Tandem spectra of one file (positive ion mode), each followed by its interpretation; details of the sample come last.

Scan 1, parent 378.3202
57.0697|526[C4H9+]  69.0698|82[C5H9+]  71.0853|378[C5H11+]  73.0281|155[C3H5O2+]  74.0962|582  85.1009|357[C6H13+]  87.0437|202[C4H7O2+]  89.0593|934  101.0593|401[C5H9O2+]  133.0855|387  151.0960|375[C6H15O4+]  195.1220|159[C8H19O5+ loss of C12H25N]  227.2000|999  228.2034|209
Assignment: Best ion formula, uncertain: C20H44NO5+. (p = 0.79). Observed at 1917 s.

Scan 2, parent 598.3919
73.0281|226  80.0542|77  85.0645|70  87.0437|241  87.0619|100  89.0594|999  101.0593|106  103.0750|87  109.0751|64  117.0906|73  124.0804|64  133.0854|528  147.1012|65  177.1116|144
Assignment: Ranked ion formulas (unconfirmed): C32H56NO9+ 0.52. Assuming C32H56NO9+: peaks explained: 147.1012 C7H15O3+, 117.0906 C6H13O2+, 103.0750 C5H11O2+, 101.0593 C5H9O2+, 87.0437 C4H7O2+, 85.0645 C5H9O+, 73.0281 C3H5O2+. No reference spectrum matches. Observed at 1933 s.

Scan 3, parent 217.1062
57.0697|224[C4H9+ loss of C6H8O5]  71.0489|181[C4H7O+ loss of C6H10O4]  90.0546|197  105.0694|202[C8H9+ loss of C2H8O5]  111.0436|534[C6H7O2+ loss of C4H10O3]  143.0850|178  145.1006|169  155.0698|861[C8H11O3+ loss of C2H6O2]  157.1005|246  159.1164|212  170.1534|662  173.0803|999[C8H13O4+ loss of C2H4O]  199.1474|607  217.1060|910[C10H17O5+ (precursor)]
Assignment: Tentatively Lactone G (AA-DEG), O=C1CCCCC(=O)OCCOCCO1 or a related isomer (C10H16O5, [M+H]+). (p = 0.53). Observed at 1926 s.
Candidates for C10H16O5 [M+H]+, with the chance of each: 0.25 Lactone G (AA-DEG), O=C1CCCCC(=O)OCCOCCO1; 0.75 other

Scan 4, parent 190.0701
57.0697|56[C4H9+ loss of C3H3NO5]  59.0490|217[C3H7O+ loss of C4H5NO4]  73.0282|999[C3H5O2+ loss of C4H7NO3]  73.0645|106[C4H9O+ loss of C3H3NO4]  118.9660|167  131.0850|51  133.1006|57  135.9450|87  144.0651|739[C6H10NO3+ loss of CH2O2]  145.1007|57  153.9554|47  162.9558|270  167.0550|66  180.9663|115
Assignment: Likely formula C7H11NO5 ([M+H]+, ion C7H12NO5+). (p = 0.88). Observed at 1914 s.

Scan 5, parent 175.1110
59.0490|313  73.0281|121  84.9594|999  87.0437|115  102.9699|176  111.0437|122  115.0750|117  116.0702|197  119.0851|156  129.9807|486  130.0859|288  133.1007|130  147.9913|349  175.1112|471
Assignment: Composition C12H15O+; not identified further. This ion alone may not settle the call. Much of the strong signal is not assigned to this ion. Observed at 1915 s.

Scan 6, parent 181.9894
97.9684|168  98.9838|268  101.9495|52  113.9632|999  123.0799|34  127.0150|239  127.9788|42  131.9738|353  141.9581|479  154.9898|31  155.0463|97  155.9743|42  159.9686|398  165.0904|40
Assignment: Reads as inorganic or metal-containing ion. (p = 0.80). Observed at 1931 s.

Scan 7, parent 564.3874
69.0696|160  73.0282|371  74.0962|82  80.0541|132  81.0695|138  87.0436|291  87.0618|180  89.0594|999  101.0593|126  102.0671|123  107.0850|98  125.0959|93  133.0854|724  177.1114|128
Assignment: Ranked ion formulas (unconfirmed): C32H54NO7+ 0.63. Assuming C32H54NO7+: peaks explained: 125.0959 C8H13O+, 107.0850 C8H11+, 101.0593 C5H9O2+, 87.0436 C4H7O2+, 81.0695 C6H9+, 73.0282 C3H5O2+, 69.0696 C5H9+. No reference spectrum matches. Observed at 1936 s.

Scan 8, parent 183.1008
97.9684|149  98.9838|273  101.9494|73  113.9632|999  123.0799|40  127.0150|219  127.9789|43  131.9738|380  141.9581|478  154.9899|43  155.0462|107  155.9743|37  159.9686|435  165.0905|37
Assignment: Best ion formula, uncertain: C10H15O3+. This spectrum alone may not be enough to confirm it. Much of the strong signal is not assigned to this ion. Observed at 1932 s.

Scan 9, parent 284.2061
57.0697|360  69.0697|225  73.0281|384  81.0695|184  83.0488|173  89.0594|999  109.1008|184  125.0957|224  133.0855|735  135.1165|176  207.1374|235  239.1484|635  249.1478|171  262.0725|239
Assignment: Neutral losses: C2H7N to 239.1484. Small ions: 83.0488 C5H7O+, 81.0695 C6H9+, 73.0281 C3H5O2+, 69.0697 C5H9+, 57.0697 C4H9+. Formula: undetermined. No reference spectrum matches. Observed at 1911 s.

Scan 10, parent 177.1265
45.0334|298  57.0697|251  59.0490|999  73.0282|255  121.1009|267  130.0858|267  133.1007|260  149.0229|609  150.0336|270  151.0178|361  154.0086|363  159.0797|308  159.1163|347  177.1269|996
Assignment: Likely formula C12H16O ([M+H]+, ion C12H17O+). Observed at 1915 s.

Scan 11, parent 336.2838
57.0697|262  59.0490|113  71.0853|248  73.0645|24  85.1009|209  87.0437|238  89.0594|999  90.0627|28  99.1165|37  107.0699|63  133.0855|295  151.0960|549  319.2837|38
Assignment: Small ions: 151.0960 C6H15O4+, 133.0855 C6H13O3+, 107.0699 C4H11O3+, 89.0594 C4H9O2+, 87.0437 C4H7O2+, 85.1009 C6H13+, 71.0853 C5H11+, 59.0490 C3H7O+, 57.0697 C4H9+. Possible markers: 133.0855 (polyethylene glycol unit), 89.0594 (polyethylene glycol unit). Formula: undetermined. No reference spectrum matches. Observed at 1915 s.

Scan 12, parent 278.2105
57.0697|666[C4H9+]  59.0490|864[C3H7O+]  71.0852|304[C5H11+]  85.1008|360[C6H13+ loss of C11H15NO2]  87.0437|887[C4H7O2+ loss of C13H21N]  89.0593|388  95.0852|107[C7H11+ loss of C10H17NO2]  101.0592|154[C5H9O2+ loss of C12H19N]  107.0698|444  109.1007|117[C8H13+ loss of C9H15NO2]  149.0228|999  171.1375|195[C10H19O2+ loss of C7H9N]  201.1635|127[C15H21+ loss of C2H7NO2]  278.2105|263[C17H28NO2+ (precursor)]
Assignment: Composition C17H28NO2+; not identified further. (p = 0.99). Observed at 1933 s.

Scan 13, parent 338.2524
57.0697|195[C4H9+]  59.0490|380[C3H7O+]  71.0853|171[C5H11+]  85.1008|98[C6H13+]  87.0437|999[C4H7O2+]  88.0471|79  89.0594|580[C4H9O2+]  90.0627|187  101.0593|498[C5H9O2+]  133.0855|165[C6H13O3+]  134.0890|71  151.0960|292[C6H15O4+ loss of C10H21NO2]  152.0993|187  171.1375|361[C10H19O2+ loss of C6H17NO4]
Assignment: Likely formula C16H32O6 ([M+NH4]+, ion C16H36NO6+). (p = 0.90). Observed at 1914 s.

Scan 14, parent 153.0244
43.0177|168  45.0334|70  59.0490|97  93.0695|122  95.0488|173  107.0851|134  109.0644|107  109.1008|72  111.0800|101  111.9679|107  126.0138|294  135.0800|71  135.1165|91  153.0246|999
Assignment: Neutral losses: HCN to 126.0138. Formula: undetermined. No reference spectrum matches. Observed at 1915 s.

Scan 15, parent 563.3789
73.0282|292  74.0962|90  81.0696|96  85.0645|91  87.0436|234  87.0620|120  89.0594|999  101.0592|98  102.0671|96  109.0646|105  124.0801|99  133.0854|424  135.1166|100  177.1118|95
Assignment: Small ions: 135.1166 C10H15+, 133.0854 C6H13O3+, 109.0646 C7H9O+, 101.0592 C5H9O2+, 89.0594 C4H9O2+, 87.0436 C4H7O2+, 85.0645 C5H9O+, 81.0696 C6H9+, 74.0962 C4H12N+, 73.0282 C3H5O2+. Possible markers: 133.0854 (polyethylene glycol unit), 89.0594 (polyethylene glycol unit). Ranked ion formulas (unconfirmed): C30H51N4O6+ 0.11. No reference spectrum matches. Observed at 1932 s.

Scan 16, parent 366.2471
57.0333|28  57.0697|61[C4H9+]  59.0489|298[C3H7O+]  69.0697|36  73.0282|135[C3H5O2+]  74.0961|41  81.0697|26  85.1008|36  87.0437|291[C4H7O2+]  89.0594|77[C4H9O2+]  101.0593|999[C5H9O2+]  102.0627|31  109.1008|32  117.0906|67[C6H13O2+]
Assignment: Likely formula C17H32O7 ([M+NH4]+, ion C17H36NO7+). (p = 0.78). Observed at 1931 s.

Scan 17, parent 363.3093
57.0697|359[C4H9+]  59.0489|64[C3H7O+]  69.0697|30  71.0853|270[C5H11+]  74.0961|260  85.1008|200[C6H13+]  89.0593|999  97.1008|28  99.1165|34  107.0697|54[C4H11O3+]  133.0854|330  151.0959|255[C6H15O4+]  177.1115|29  195.1221|89[C8H19O5+ loss of C12H24]
Assignment: Tentatively 2-[2-[2-[2-(5-methylundecoxy)ethoxy]ethoxy]ethoxy]ethanol, CCCCCCC(C)CCCCOCCOCCOCCOCCO or a related isomer (C20H42O5, [M+H]+). Class: Organooxygen compounds. (p = 0.52). Observed at 1921 s.
Candidates for C20H42O5 [M+H]+, with the chance of each: 0.30 3,6,9,12-Tetraoxatetracosan-1-ol, CCCCCCCCCCCCOCCOCCOCCOCCO; 0.07 2-[2-[2-[2-(3-methylundecoxy)ethoxy]ethoxy]ethoxy]ethanol, CCCCCCCCC(C)CCOCCOCCOCCOCCO; 0.06 2-[2-[2-[2-(5-methylundecoxy)ethoxy]ethoxy]ethoxy]ethanol, CCCCCCC(C)CCCCOCCOCCOCCOCCO; 0.03 2-[2-[2-[2-(4-methylundecoxy)ethoxy]ethoxy]ethoxy]ethanol, CCCCCCCC(C)CCCOCCOCCOCCOCCO; 0.54 other

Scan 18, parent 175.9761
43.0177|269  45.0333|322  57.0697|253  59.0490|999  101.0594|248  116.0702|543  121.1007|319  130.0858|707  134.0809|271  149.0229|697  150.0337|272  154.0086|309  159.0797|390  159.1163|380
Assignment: Small ions: 43.0177 C2H3O+. Formula: undetermined. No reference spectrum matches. Observed at 1937 s.

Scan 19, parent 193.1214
46.0650|373  57.0333|89[C3H5O+ loss of C9H12O]  57.0697|196[C4H9+ loss of C8H8O2]  59.0489|999[C3H7O+ loss of C9H10O]  73.0281|90[C3H5O2+ loss of C9H12]  87.0437|123[C4H7O2+ loss of C8H10]  119.0850|124[C9H11+ loss of C3H6O2]  133.1008|209[C10H13+ loss of C2H4O2]  135.1163|226[C10H15+ loss of C2H2O2]  137.0591|99[C8H9O2+ loss of C4H8]  147.1165|127[C11H15+ loss of CH2O2]  175.1111|120[C12H15O+ loss of H2O]  175.1474|210  193.1216|718[C12H17O2+ (precursor)]
Assignment: Likely formula C12H16O2 ([M+H]+, ion C12H17O2+). (p = 0.87). Observed at 1920 s.

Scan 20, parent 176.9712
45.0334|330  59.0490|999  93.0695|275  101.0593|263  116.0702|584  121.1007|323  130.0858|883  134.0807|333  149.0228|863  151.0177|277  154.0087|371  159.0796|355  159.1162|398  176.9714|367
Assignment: Formula: undetermined. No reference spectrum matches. Observed at 1939 s.

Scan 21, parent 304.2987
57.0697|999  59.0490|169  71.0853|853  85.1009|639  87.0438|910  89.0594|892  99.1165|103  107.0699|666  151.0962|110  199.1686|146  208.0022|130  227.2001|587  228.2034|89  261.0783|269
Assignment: Small ions: 99.1165 C7H15+, 89.0594 C4H9O2+, 87.0438 C4H7O2+, 85.1009 C6H13+, 71.0853 C5H11+, 59.0490 C3H7O+, 57.0697 C4H9+. Possible markers: 89.0594 (polyethylene glycol unit). Formula: undetermined. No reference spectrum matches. Observed at 1918 s.

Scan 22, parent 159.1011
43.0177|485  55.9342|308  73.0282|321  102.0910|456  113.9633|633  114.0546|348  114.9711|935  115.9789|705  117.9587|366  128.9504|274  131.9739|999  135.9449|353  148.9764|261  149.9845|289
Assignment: Best ion formula, uncertain: C8H15O3+. Observed at 1916 s.

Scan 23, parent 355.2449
57.0697|737[C4H9+]  59.0490|854[C3H7O+]  61.9366|427  69.0697|999[C5H9+]  81.0696|444[C6H9+]  89.0594|976  95.0854|985[C7H11+]  109.1009|859[C8H13+]  121.1008|620[C9H13+]  149.1322|540[C11H17+]  159.1160|565[C12H15+ loss of C6H21NaO5]  173.1319|507[C13H17+ loss of C5H19NaO5]  249.1841|509[C16H25O2+ loss of C2H11NaO3]  256.1112|828
Assignment: Likely formula C18H36O5 ([M+Na]+, ion C18H36NaO5+). This ion alone may not settle the call. (p = 0.70). Observed at 1942 s.

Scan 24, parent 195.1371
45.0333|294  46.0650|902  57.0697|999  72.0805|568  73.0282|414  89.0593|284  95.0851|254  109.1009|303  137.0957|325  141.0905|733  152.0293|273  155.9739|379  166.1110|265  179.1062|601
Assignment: Small ions: 141.0905 C8H13O2+, 137.0957 C9H13O+, 109.1009 C8H13+, 95.0851 C7H11+, 89.0593 C4H9O2+, 73.0282 C3H5O2+, 72.0805 C4H10N+, 57.0697 C4H9+, 46.0650 C2H8N+, 45.0333 C2H5O+. Possible markers: 89.0593 (polyethylene glycol unit). Formula: undetermined. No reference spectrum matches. Observed at 1928 s.

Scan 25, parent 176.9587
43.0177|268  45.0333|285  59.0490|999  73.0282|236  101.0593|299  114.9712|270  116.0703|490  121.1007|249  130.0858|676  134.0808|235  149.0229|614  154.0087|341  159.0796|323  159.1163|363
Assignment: Formula: undetermined. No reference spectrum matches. Observed at 1914 s.

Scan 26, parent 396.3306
57.0697|117[C4H9+]  59.0489|144[C3H7O+]  69.0697|42[C5H9+]  71.0853|96[C5H11+]  81.0696|41[C6H9+]  83.0852|42[C6H11+]  85.1008|92[C6H13+]  87.0438|308[C4H7O2+]  89.0594|378[C4H9O2+]  101.0593|999[C5H9O2+]  102.0628|40  133.0855|227[C6H13O3+]  177.1118|39  228.2032|68
Assignment: Likely formula C20H42O6 ([M+NH4]+, ion C20H46NO6+). Class: Organooxygen compounds. (p = 0.87). Observed at 1919 s.
Candidates for C20H42O6 [M+NH4]+, with the chance of each: 0.20 2-[2-[2-[2-(2-decoxyethoxy)ethoxy]ethoxy]ethoxy]ethanol, CCCCCCCCCCOCCOCCOCCOCCOCCO; 0.06 CCCCCCCCC(C)OCCOCCOCCOCCOCCO; 0.03 CCCCCCC(C)CCOCCOCCOCCOCCOCCO; 0.71 other

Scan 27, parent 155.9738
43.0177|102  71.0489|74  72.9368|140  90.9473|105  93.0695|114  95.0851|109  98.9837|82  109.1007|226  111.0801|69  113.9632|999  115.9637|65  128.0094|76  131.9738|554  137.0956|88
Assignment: Probably not a sample metabolite as such: iron adduct ion, FeC4H6NO2+. (p = 0.97). Observed at 1931 s.

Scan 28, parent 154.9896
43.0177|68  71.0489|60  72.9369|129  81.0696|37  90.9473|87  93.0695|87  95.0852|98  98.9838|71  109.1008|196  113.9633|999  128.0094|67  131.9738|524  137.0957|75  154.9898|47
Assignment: Probably not a sample metabolite as such: iron adduct ion, FeC4H7N2O+. (p = 0.92). Observed at 1927 s.

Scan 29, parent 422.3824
57.0697|432[C4H9+]  69.0697|619[C5H9+]  71.0853|410[C5H11+]  74.0962|379  81.0696|530[C6H9+]  87.0437|361[C4H7O2+]  89.0594|762  95.0851|363[C7H11+]  109.1009|574[C8H13+]  119.0852|419[C9H11+]  121.1007|354[C9H13+]  133.0854|486  195.1221|999[C8H19O5+]  227.2000|940[C14H27O2+ loss of C9H25NO3]
Assignment: Best ion formula, uncertain: C23H52NO5+. This spectrum alone may not be enough to confirm it. (p = 0.75). Observed at 1927 s.

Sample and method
Sample origin: Archangium primigenium
Mass spectrometer: Orbitrap Fusion
Method: Orbitrap Fusion
Dataset: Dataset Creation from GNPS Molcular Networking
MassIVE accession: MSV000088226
